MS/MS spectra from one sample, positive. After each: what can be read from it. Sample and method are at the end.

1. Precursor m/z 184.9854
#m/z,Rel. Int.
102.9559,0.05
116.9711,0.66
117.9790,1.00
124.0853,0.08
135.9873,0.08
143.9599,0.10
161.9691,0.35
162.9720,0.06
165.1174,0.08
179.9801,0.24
Reads as inorganic or metal-containing ion. Estimated probability 0.80. tR 10.2 min.

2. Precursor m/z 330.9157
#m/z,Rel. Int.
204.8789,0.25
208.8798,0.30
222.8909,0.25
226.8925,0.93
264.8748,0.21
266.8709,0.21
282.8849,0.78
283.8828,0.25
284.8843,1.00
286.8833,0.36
Reads as inorganic or metal-containing ion. Estimated probability 0.80. tR 10.2 min.

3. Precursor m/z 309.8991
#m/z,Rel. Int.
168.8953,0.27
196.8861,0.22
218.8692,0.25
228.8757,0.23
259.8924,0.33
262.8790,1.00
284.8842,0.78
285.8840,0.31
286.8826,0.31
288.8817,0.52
Reads as inorganic or metal-containing ion. Estimated probability 0.65. tR 10.2 min.

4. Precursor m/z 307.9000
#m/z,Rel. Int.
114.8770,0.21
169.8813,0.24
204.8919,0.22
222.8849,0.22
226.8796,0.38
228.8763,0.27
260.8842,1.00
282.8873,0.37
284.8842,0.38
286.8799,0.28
Reads as inorganic or metal-containing ion. Estimated probability 0.65. tR 10.2 min.

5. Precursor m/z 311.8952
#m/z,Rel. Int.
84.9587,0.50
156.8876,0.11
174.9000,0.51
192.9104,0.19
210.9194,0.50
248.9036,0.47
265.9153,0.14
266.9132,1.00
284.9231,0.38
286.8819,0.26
Reads as inorganic or metal-containing ion. Estimated probability 0.80. tR 10.2 min.

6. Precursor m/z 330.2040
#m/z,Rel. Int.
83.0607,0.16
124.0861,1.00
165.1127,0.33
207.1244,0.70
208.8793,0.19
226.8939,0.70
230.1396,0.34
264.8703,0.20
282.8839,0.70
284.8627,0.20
Small ions: 165.1127 C8H13N4+, 124.0861 C6H10N3+. tR 10.1 min.

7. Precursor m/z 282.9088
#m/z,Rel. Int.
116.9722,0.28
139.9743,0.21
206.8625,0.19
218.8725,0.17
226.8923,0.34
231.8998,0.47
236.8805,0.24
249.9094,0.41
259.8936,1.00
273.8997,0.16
Reads as inorganic or metal-containing ion. Estimated probability 0.65. tR 10.2 min.

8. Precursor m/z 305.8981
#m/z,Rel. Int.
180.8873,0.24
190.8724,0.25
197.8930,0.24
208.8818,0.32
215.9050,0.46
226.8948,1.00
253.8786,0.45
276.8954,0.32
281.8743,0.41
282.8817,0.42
Reads as inorganic or metal-containing ion. Estimated probability 0.65. tR 10.3 min.

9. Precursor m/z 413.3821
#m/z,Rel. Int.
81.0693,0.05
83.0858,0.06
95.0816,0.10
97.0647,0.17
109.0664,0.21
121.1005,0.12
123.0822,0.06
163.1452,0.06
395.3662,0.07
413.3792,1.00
Small ions: 121.1005 C9H13+, 97.0647 C6H9O+, 81.0693 C6H9+. tR 9.4 min.

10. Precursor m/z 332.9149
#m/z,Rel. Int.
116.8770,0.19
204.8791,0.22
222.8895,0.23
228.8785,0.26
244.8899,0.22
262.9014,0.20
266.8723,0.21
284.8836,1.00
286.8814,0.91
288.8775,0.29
Reads as inorganic or metal-containing ion. Estimated probability 0.80. tR 10.2 min.

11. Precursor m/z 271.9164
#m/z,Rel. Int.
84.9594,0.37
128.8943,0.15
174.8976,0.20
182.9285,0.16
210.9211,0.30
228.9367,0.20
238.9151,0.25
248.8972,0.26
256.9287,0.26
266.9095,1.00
Reads as inorganic or metal-containing ion. Estimated probability 0.65. tR 10.3 min.

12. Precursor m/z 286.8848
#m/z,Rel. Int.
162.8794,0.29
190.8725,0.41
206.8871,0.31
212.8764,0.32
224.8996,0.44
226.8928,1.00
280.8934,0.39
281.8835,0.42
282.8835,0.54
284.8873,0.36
Reads as inorganic or metal-containing ion. Estimated probability 0.65. tR 10.2 min.

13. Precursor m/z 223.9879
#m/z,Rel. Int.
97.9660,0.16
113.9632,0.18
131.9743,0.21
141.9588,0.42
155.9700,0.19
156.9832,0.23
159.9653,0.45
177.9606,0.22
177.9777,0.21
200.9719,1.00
Reads as inorganic or metal-containing ion. Estimated probability 0.65. tR 10.2 min.

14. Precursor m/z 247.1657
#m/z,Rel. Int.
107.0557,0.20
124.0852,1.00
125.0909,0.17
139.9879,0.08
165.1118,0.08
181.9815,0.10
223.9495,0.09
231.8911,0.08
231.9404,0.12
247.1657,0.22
The ion is C12H19N6+. This scan alone may not settle the call. Much of the strong signal is not assigned to this ion. tR 10.2 min.

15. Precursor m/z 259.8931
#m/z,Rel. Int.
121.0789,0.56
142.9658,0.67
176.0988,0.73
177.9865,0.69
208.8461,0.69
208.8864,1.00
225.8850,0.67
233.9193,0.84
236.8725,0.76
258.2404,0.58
Reads as inorganic or metal-containing ion. Estimated probability 0.65. tR 10.1 min.

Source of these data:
Sample origin: Homo sapiens
Mass spectrometer: maXis
Material: feces (swab extract)
Extract: 90% ethanol
Dataset: AMG 500 09202016
Tags: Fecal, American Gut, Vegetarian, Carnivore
